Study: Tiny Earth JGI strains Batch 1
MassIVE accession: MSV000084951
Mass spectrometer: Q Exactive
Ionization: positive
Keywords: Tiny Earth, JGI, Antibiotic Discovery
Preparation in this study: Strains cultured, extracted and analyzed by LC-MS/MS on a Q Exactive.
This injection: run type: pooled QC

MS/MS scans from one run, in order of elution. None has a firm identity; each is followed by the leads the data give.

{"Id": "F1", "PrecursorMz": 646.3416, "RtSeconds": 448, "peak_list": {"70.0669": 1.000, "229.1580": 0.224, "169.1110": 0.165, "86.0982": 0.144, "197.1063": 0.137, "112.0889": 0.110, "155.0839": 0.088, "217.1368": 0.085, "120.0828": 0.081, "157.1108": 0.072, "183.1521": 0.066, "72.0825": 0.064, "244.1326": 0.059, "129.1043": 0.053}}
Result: Tentative composition C27H48N7O11+. This spectrum alone may not be enough to confirm it. Some main peaks are unassigned, so the spectrum may be mixed.

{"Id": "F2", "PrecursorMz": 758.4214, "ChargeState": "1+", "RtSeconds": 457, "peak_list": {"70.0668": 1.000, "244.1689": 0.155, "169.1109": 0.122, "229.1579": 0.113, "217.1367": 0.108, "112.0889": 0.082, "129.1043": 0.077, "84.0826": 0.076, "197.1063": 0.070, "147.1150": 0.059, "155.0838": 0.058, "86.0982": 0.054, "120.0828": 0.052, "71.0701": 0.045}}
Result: Tentative composition C36H56N9O9+. This ion alone may not settle the call. Some main peaks are unassigned, so the spectrum may be mixed.

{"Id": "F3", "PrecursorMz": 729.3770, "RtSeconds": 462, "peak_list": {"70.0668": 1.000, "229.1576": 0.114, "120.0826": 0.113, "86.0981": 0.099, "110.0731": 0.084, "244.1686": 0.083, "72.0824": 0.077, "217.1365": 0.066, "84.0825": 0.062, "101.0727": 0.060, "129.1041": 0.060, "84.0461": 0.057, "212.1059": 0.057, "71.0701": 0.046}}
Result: Tentative composition C35H53N8O7S+. Some main peaks are unassigned, so the spectrum may be mixed.

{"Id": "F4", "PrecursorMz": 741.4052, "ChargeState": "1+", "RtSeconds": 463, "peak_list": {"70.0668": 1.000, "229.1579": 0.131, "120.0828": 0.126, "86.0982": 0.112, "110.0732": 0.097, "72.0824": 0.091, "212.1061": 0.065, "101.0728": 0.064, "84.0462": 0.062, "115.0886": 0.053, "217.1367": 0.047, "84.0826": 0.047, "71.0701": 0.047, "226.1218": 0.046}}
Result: Tentative composition C34H57N6O12+. This spectrum alone may not be enough to confirm it. Some main peaks are unassigned, so the spectrum may be mixed.

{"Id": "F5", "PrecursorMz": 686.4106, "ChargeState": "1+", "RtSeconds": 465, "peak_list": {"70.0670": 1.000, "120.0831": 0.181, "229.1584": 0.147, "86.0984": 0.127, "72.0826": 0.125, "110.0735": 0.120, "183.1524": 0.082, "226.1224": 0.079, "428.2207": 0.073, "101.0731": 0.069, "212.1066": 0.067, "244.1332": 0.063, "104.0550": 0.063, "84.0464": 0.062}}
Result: Tentative composition C31H56N7O10+. This ion alone may not settle the call. Some main peaks are unassigned, so the spectrum may be mixed.

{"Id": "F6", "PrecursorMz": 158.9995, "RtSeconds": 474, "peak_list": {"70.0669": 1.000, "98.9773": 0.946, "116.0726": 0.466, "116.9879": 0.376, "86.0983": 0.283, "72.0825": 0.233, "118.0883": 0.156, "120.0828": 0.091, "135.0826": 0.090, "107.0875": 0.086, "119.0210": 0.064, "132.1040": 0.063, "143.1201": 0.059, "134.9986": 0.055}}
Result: Mass differences fit C2H2O to 116.9879, C2H4O2 to 98.9773. No confident formula. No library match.

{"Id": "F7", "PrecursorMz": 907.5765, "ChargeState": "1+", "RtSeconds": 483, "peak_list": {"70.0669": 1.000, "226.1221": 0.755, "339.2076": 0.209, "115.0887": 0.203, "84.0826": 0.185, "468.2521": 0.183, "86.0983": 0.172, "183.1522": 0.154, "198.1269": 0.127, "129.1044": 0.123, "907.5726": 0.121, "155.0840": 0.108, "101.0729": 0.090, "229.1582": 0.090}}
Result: Tentative composition C46H79N6O12+. This ion alone may not settle the call. Some main peaks are unassigned, so the spectrum may be mixed.

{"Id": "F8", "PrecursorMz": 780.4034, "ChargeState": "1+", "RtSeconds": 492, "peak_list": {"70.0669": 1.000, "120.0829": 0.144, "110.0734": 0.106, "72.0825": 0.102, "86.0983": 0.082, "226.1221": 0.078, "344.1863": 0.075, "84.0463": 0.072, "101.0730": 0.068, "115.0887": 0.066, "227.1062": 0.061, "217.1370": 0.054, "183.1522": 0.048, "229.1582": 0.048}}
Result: Tentative composition C36H55N9NaO9+. This ion alone may not settle the call. Some main peaks are unassigned, so the spectrum may be mixed.

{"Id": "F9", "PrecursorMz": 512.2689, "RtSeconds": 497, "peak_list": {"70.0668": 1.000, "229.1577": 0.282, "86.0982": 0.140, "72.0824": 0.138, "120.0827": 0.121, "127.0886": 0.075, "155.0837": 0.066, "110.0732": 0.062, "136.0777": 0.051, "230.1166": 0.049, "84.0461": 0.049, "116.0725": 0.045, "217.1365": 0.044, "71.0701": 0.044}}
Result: Tentative composition C26H42NO7S+. This spectrum alone may not be enough to confirm it. Some main peaks are unassigned, so the spectrum may be mixed.

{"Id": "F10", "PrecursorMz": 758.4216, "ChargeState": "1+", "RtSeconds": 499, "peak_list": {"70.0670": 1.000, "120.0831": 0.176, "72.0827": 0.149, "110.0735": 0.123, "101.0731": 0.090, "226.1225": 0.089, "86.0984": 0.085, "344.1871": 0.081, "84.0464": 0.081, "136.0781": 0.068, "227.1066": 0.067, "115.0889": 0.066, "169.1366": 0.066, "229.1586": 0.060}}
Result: Ion formula C36H56N9O9+; adduct and structure open. This ion alone may not settle the call. Some main peaks are unassigned, so the spectrum may be mixed.

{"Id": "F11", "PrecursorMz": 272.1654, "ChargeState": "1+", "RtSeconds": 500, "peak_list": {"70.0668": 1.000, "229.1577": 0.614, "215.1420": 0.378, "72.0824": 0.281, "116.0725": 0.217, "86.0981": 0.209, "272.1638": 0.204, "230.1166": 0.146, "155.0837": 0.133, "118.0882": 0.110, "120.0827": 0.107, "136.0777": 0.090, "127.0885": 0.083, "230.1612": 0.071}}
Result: Tentative composition C17H22NO2+. This spectrum alone may not be enough to confirm it. Some main peaks are unassigned, so the spectrum may be mixed.

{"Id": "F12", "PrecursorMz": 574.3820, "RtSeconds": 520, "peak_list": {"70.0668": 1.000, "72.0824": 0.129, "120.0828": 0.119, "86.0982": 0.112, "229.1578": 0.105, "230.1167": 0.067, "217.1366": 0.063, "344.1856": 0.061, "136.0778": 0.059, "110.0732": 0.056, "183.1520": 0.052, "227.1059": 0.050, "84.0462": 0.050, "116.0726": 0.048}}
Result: Tentative composition C26H56NO12+. This spectrum alone may not be enough to confirm it. Some main peaks are unassigned, so the spectrum may be mixed.

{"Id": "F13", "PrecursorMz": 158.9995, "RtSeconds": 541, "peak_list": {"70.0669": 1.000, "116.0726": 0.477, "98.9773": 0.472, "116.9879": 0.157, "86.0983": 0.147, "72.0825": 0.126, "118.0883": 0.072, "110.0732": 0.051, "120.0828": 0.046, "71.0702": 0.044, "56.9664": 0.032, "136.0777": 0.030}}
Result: Mass differences fit C2H2O to 116.9879, C2H4O2 to 98.9773. No confident formula. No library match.

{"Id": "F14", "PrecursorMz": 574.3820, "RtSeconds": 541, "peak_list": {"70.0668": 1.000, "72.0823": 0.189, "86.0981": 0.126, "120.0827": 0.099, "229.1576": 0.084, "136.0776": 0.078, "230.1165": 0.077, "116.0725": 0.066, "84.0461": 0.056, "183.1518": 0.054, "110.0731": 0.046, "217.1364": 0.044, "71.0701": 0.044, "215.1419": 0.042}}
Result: Tentative composition C26H56NO12+. This spectrum alone may not be enough to confirm it. Some main peaks are unassigned, so the spectrum may be mixed.

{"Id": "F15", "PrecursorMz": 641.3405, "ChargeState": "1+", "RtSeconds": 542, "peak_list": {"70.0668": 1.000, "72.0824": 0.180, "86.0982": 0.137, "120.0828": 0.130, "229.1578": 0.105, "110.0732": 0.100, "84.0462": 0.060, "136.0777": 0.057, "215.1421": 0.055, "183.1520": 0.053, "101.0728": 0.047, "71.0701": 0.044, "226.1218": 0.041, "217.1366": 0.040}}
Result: Tentative composition C29H46N8NaO7+. This ion alone may not settle the call. Some main peaks are unassigned, so the spectrum may be mixed.

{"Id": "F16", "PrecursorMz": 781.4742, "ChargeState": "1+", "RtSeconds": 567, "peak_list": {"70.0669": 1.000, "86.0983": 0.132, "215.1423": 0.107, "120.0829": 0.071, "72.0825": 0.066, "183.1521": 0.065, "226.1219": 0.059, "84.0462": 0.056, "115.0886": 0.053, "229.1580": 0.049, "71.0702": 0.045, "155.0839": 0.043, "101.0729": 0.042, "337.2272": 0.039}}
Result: Tentative composition C37H63N8O10+. What was isolated is the M+2 isotope of that ion.

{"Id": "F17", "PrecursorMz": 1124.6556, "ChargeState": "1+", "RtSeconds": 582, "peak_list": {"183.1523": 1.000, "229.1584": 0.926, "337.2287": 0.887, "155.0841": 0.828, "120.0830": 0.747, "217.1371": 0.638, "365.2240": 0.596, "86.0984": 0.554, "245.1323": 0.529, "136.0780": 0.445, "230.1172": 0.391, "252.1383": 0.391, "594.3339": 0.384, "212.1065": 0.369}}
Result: Tentative composition C52H90N11O16+. This ion alone may not settle the call.

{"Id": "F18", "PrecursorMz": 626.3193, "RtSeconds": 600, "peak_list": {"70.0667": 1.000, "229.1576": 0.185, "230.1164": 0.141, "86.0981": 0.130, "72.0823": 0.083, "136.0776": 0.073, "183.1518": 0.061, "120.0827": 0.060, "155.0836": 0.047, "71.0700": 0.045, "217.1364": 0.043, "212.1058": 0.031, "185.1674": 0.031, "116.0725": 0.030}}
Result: Ion formula C30H45N5NaO8+; adduct and structure open. This ion alone may not settle the call. Some main peaks are unassigned, so the spectrum may be mixed.

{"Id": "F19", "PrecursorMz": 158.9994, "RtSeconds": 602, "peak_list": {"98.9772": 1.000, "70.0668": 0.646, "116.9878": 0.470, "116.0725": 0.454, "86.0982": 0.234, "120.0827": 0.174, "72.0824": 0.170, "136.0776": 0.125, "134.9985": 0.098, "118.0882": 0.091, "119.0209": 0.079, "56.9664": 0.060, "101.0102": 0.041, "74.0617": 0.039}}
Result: Mass differences fit C2H2O to 116.9878, C2H4O2 to 98.9772. No confident formula. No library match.

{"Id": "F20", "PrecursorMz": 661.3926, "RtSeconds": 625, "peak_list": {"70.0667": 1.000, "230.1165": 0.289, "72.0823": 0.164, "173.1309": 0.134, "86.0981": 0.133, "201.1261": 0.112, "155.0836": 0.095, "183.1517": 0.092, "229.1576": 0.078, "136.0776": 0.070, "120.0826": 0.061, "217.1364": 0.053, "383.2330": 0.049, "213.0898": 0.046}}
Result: Tentative composition C33H53N6O8+. This spectrum alone may not be enough to confirm it. Some main peaks are unassigned, so the spectrum may be mixed.

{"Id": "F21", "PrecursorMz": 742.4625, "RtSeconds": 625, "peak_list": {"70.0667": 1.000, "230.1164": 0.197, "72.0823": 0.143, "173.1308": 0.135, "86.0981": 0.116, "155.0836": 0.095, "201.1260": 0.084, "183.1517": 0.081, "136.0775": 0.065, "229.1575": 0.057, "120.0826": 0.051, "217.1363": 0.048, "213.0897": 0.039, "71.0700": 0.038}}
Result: Tentative composition C37H60N9O7+. This ion alone may not settle the call. Some main peaks are unassigned, so the spectrum may be mixed.

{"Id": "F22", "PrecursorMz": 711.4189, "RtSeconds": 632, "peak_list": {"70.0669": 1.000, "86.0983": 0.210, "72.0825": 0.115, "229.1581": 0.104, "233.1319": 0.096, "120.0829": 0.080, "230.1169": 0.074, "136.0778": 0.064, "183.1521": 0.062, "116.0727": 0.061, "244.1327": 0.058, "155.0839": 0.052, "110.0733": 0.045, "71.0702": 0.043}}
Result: Ion formula C34H56N8NaO7+; adduct and structure open. This ion alone may not settle the call. Some main peaks are unassigned, so the spectrum may be mixed.

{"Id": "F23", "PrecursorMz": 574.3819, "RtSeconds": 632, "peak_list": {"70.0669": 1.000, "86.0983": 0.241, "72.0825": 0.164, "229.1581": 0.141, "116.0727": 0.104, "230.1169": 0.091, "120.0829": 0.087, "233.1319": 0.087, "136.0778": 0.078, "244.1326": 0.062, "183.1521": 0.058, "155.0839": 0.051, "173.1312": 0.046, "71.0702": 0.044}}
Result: Tentative composition C26H56NO12+. This spectrum alone may not be enough to confirm it. Some main peaks are unassigned, so the spectrum may be mixed.

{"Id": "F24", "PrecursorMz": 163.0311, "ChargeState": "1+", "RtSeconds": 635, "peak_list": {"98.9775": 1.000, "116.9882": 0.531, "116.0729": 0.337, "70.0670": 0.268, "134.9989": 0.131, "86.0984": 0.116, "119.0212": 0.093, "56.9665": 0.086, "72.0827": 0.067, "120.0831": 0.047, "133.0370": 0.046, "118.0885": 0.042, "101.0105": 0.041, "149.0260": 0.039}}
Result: Mass differences fit C2H4 to 134.9989, C2H6O to 116.9882. No confident formula. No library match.

{"Id": "F25", "PrecursorMz": 1089.5627, "RtSeconds": 640, "peak_list": {"229.1586": 1.000, "183.1525": 0.855, "211.1115": [0.811, "C13H13N3+•"], "155.0843": 0.790, "337.2290": [0.750, "C22H29N2O+"], "383.2352": 0.660, "86.0984": 0.625, "365.2244": 0.582, "217.1373": 0.578, "120.0831": 0.573, "233.1325": 0.558, "600.2879": 0.532, "453.2172": 0.519, "261.1279": 0.485}}
Result: Tentative composition C52H78N10NaO14+. This ion alone may not settle the call.

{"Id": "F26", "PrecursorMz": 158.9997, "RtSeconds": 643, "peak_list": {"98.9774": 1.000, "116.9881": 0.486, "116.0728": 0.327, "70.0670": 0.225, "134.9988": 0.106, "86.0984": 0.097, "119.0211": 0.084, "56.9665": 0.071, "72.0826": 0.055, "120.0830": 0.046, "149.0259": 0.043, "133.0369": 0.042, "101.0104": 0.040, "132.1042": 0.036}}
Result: Mass differences fit C2H2O to 116.9881, C2H4O2 to 98.9774. No confident formula. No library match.

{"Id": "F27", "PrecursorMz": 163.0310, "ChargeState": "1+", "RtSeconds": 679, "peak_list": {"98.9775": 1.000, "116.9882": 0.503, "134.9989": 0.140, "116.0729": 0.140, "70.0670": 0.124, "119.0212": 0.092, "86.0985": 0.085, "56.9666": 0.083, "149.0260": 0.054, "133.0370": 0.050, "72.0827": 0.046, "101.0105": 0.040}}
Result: Mass differences fit C2H4 to 134.9989, C2H6O to 116.9882. No confident formula. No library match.

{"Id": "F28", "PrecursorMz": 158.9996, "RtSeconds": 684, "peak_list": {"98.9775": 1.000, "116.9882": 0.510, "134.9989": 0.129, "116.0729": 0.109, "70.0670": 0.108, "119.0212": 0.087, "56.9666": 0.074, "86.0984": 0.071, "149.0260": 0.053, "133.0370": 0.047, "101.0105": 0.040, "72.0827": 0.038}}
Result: Mass differences fit C2H2O to 116.9882, C2H4O2 to 98.9775. No confident formula. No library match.

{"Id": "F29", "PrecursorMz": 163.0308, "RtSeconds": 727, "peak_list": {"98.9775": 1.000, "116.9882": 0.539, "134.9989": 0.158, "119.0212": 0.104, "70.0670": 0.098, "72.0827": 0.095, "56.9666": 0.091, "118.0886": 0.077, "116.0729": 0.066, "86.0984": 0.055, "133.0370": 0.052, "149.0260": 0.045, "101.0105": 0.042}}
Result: Mass differences fit C2H4 to 134.9989, C2H6O to 116.9882. No confident formula. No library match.
